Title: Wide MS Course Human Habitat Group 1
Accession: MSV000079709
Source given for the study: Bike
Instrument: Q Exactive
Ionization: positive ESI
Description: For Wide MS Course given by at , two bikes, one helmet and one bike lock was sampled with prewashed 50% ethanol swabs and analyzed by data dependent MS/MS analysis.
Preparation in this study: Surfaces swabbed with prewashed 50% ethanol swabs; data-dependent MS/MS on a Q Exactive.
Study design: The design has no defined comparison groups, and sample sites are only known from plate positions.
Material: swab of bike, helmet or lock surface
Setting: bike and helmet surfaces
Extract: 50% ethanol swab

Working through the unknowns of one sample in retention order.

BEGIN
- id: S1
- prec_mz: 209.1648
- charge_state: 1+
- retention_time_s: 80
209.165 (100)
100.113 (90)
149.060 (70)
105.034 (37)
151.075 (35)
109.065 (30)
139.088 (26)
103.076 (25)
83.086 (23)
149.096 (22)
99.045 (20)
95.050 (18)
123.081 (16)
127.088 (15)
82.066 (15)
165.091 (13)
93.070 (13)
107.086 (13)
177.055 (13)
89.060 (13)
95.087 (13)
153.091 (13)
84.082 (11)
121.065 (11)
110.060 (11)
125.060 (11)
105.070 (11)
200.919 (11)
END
Tentative composition C12H21N2O+. This scan alone may not settle the call.

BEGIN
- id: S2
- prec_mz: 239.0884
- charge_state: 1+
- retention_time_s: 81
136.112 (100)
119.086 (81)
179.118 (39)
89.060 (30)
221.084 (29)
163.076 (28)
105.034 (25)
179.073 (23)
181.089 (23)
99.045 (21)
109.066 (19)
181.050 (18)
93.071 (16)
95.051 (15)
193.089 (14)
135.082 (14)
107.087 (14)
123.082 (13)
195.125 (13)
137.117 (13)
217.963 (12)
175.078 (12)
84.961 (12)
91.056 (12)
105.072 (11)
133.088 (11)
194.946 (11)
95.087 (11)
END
Tentative composition C10H16NaO5+. This ion alone may not settle the call. Some main peaks are unassigned, so the spectrum may be mixed.

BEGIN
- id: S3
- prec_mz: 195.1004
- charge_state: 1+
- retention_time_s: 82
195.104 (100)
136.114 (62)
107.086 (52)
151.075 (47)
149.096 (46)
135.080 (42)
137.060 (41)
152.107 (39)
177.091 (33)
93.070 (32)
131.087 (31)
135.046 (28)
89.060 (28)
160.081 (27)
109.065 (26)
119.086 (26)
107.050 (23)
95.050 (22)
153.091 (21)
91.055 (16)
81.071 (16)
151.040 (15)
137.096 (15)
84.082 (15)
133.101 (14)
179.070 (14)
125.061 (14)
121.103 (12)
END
Losses from the precursor: H2O to 177.091, C2H2O to 153.091, CH2O2 to 149.096. By mass alone: 149.096 C10H13O+, 137.096 C9H13O+, 133.101 C10H13+, 119.086 C9H11+, 109.065 C7H9O+, 107.086 C8H11+, 107.050 C7H7O+, 95.050 C6H7O+, 93.070 C7H9+, 91.055 C7H7+, 89.060 C4H9O2+, 84.082 C5H10N+, 81.071 C6H9+.

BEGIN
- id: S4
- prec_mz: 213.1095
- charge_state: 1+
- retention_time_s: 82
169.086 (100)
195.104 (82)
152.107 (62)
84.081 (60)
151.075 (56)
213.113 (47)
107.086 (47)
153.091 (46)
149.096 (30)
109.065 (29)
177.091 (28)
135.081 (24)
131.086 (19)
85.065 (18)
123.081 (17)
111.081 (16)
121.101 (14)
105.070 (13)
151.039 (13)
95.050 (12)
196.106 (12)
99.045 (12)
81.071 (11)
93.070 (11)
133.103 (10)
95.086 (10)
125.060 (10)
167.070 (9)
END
By mass alone: 85.065 C5H9O+.

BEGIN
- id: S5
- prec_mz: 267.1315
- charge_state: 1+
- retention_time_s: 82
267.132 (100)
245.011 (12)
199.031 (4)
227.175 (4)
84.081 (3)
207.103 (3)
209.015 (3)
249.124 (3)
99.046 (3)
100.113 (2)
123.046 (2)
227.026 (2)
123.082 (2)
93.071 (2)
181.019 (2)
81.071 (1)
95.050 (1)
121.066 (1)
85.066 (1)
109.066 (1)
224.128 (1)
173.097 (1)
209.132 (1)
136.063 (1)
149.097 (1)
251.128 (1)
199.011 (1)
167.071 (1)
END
By mass alone: 84.081 C5H10N+.

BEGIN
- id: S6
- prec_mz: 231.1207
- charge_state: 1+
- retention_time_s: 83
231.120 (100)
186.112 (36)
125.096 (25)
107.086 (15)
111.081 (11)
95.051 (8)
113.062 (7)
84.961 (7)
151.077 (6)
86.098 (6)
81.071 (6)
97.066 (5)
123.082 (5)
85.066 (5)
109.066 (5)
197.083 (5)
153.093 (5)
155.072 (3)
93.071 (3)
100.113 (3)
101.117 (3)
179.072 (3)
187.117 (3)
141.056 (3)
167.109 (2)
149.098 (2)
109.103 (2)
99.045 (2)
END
By mass alone: 107.086 C8H11+.

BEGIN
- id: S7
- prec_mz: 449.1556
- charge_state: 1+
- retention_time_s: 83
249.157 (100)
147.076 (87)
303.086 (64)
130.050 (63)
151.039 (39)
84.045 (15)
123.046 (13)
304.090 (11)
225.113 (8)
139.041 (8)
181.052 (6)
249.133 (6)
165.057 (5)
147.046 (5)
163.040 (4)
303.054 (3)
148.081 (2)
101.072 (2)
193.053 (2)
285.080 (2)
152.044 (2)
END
Ion C21H25N2O9+, likely [M+H]+ of C21H24N2O9; structure open.
Peaks:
  303.086 C16H15O6+
  225.113 C12H17O4+
  151.039 C8H7O3+
  147.076 C5H11N2O3+
  130.050 C5H8NO3+
  84.045 C4H6NO+
Structure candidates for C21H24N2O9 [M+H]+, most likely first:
  NC(=O)CCC(NCc1c(O)cc(O)c2c1OC(c1ccc(O)c(O)c1)C(O)C2)C(=O)O (in silico) 15%
  something else 85%

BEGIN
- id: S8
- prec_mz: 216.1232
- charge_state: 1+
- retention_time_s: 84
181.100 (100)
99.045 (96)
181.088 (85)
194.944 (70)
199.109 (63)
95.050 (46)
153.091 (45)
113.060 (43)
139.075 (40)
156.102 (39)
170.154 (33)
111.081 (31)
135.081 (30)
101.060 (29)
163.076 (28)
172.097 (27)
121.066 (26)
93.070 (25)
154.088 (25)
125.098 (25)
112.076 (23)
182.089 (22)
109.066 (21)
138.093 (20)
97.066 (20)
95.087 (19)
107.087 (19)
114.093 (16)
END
Ion formula C10H18NO4+; adduct and structure open. Possibly formed in the source.

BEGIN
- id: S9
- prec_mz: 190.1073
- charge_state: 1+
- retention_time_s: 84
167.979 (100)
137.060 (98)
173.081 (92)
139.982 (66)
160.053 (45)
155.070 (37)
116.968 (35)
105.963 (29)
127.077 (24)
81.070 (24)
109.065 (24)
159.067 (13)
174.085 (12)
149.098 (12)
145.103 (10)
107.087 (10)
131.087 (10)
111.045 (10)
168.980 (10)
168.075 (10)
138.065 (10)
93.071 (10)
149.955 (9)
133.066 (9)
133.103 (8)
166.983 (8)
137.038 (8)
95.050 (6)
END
Ion C8H16NO4+, likely [M+NH4]+ of C8H12O4; structure open. Some main peaks are unassigned, so the spectrum may be mixed.

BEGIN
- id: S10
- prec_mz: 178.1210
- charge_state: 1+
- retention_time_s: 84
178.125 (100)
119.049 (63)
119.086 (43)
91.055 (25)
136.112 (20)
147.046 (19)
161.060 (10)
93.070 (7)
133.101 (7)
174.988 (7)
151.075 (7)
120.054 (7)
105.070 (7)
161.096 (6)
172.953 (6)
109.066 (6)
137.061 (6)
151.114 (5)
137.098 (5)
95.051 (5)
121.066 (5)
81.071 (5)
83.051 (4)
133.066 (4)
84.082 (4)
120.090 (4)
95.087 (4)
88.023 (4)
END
By mass alone: 136.112 C9H14N+, 133.101 C10H13+, 119.086 C9H11+.

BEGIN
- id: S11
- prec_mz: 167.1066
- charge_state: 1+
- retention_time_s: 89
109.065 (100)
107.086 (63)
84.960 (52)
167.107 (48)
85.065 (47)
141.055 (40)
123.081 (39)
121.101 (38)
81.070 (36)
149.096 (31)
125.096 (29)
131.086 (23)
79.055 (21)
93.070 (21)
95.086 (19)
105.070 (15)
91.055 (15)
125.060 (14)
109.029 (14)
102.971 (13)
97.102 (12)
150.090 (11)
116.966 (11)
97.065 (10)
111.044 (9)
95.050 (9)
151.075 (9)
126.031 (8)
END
Ion C10H15O2+, likely [M+H]+ of C10H14O2; structure open.
Peaks:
  167.107 C10H15O2+ (precursor)
  151.075 C9H11O2+ (CH4 lost)
  149.096 C10H13O+ (H2O lost)
  131.086 C10H11+ (2 H2O lost)
  125.060 C7H9O2+ (C3H6 lost)
  121.101 C9H13+ (CH2O2 lost)
  111.044 C6H7O2+ (C4H8 lost)
  109.065 C7H9O+ (C3H6O lost)
  109.029 C6H5O2+ (C4H10 lost)
  107.086 C8H11+ (C2H4O2 lost)
  105.070 C8H9+ (C2H6O2 lost)
  97.102 C7H13+ (C3H2O2 lost)
  97.065 C6H9O+ (C4H6O lost)
  95.086 C7H11+ (C3H4O2 lost)
  95.050 C6H7O+ (C4H8O lost)
  93.070 C7H9+ (C3H6O2 lost)
  91.055 C7H7+ (C3H8O2 lost)
  85.065 C5H9O+ (C5H6O lost)
  81.070 C6H9+ (C4H6O2 lost)
  79.055 C6H7+ (C4H8O2 lost)

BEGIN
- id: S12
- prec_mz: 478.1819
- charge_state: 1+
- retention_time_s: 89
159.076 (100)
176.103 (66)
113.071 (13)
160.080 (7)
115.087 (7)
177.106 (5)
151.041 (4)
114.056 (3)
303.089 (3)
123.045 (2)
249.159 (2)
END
By mass alone: 159.076 C6H11N2O3+, 115.087 C5H11N2O+, 113.071 C5H9N2O+.

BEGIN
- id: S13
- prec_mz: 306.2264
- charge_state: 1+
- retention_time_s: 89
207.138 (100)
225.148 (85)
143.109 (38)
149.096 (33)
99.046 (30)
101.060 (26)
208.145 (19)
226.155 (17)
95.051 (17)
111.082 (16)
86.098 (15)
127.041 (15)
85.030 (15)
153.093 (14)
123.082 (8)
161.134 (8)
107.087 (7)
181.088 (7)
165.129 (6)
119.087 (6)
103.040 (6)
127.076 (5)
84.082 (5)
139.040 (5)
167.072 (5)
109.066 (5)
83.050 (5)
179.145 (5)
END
By mass alone: 101.060 C5H9O2+.

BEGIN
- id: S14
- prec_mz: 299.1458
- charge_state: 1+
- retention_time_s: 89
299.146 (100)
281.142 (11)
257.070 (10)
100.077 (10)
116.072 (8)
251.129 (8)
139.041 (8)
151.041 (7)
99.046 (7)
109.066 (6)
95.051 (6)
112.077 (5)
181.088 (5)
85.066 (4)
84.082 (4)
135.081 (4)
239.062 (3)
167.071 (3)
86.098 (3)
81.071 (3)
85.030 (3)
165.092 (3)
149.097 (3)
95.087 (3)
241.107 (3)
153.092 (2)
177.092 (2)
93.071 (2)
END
No confident match or formula.

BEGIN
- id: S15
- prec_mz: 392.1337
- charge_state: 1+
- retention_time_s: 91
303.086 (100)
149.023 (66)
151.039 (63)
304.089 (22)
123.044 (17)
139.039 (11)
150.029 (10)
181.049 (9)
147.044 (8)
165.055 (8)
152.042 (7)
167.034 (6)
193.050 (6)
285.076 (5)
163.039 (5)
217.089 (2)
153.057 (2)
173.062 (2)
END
Ion C19H22NO8+, likely [M+NH4]+ of C19H18O8; structure open.
Peaks:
  303.086 C16H15O6+ (C3H7NO2 lost)
  285.076 C16H13O5+
  193.050 C10H9O4+
  181.049 C9H9O4+
  167.034 C8H7O4+
  165.055 C9H9O3+
  163.039 C9H7O3+
  151.039 C8H7O3+
  149.023 C8H5O3+
  147.044 C9H7O2+
  139.039 C7H7O3+
  123.044 C7H7O2+

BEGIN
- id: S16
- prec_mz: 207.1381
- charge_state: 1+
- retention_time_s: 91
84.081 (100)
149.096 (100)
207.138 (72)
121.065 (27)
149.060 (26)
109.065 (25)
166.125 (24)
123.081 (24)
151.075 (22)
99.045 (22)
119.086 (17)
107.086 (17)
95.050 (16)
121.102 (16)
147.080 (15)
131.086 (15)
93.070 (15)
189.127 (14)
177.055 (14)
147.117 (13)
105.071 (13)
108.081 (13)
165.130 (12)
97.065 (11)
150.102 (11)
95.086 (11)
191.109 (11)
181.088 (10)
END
Losses from the precursor: H2O to 189.127, C4H8 to 151.075, C2H4O2 to 147.117. By mass alone: 149.096 C10H13O+, 147.117 C11H15+, 131.086 C10H11+, 121.102 C9H13+, 121.065 C8H9O+, 119.086 C9H11+, 109.065 C7H9O+, 107.086 C8H11+, 99.045 C5H7O2+, 97.065 C6H9O+, 95.086 C7H11+, 95.050 C6H7O+, 93.070 C7H9+, 84.081 C5H10N+.

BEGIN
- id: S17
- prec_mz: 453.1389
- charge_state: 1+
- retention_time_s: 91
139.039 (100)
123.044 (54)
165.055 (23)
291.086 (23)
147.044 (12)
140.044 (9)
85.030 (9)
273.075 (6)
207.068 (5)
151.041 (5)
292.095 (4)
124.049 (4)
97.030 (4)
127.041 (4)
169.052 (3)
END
Tentatively Catechin 7-O-glucopyranoside, OCC1OC(Oc2cc(O)c3c(c2)OC(c2ccc(O)c(O)c2)C(O)C3)C(O)C(O)C1O or a related isomer (C21H24O11, [M+H]+). Likely class: Flavonoids.
Peaks:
  291.086 C15H15O6+
  273.075 C15H13O5+
  165.055 C9H9O3+
  147.044 C9H7O2+
  139.039 C7H7O3+
  123.044 C7H7O2+
Structure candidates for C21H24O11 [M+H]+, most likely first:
  Catechin 7-O-glucopyranoside, OCC1OC(Oc2cc(O)c3c(c2)OC(c2ccc(O)c(O)c2)C(O)C3)C(O)C(O)C1O 50%
  Catechin-5-O-glucoside, OCC1OC(Oc2cc(O)cc3c2CC(O)C(c2ccc(O)c(O)c2)O3)C(O)C(O)C1O 17%
  Catechin 4'-O-glucopyranoside, OCC1OC(Oc2ccc(C3Oc4cc(O)cc(O)c4CC3O)cc2O)C(O)C(O)C1O 7%
  Catechin 3'-glucoside, OCC1OC(Oc2cc(C3Oc4cc(O)cc(O)c4CC3O)ccc2O)C(O)C(O)C1O 5%
  something else 21%

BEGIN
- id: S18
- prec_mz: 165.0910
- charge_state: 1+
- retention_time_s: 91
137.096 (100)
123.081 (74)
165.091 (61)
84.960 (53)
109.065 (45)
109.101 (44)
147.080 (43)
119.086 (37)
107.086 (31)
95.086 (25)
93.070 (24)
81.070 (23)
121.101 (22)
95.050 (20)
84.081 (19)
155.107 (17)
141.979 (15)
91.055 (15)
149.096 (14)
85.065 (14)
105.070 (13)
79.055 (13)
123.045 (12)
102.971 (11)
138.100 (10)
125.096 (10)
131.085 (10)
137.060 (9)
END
Losses from the precursor: H2O to 147.080, CO to 137.096, CO2 to 121.101, CH2O2 to 119.086. By mass alone: 149.096 C10H13O+, 137.096 C9H13O+, 137.060 C8H9O2+, 131.085 C10H11+, 123.045 C7H7O2+, 121.101 C9H13+, 119.086 C9H11+, 109.101 C8H13+, 109.065 C7H9O+, 107.086 C8H11+, 105.070 C8H9+, 95.086 C7H11+, 95.050 C6H7O+, 93.070 C7H9+, 91.055 C7H7+, 85.065 C5H9O+, 84.081 C5H10N+, 81.070 C6H9+, 79.055 C6H7+.

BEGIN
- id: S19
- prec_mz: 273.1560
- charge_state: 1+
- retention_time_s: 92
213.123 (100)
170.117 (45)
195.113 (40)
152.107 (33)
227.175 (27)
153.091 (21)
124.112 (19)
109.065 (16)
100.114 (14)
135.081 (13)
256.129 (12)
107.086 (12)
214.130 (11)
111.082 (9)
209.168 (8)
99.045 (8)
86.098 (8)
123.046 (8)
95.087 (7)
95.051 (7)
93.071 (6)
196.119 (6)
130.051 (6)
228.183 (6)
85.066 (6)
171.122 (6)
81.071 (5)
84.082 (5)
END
Ranked ion formulas (unconfirmed): C11H21N4O4+, score 0.89. Top candidate: [M+H]+ of C11H20N4O4. If C11H21N4O4+: assigned ions: 256.129 C11H18N3O4+, 213.123 C10H17N2O3+, 195.113 C10H15N2O2+, 170.117 C9H16NO2+, 153.091 C9H13O2+, 152.107 C9H14NO+, 124.112 C8H14N+, 109.065 C7H9O+, 107.086 C8H11+, 85.066 C5H9O+, 84.082 C5H10N+. Losses from the precursor: NH3 to 256.129.
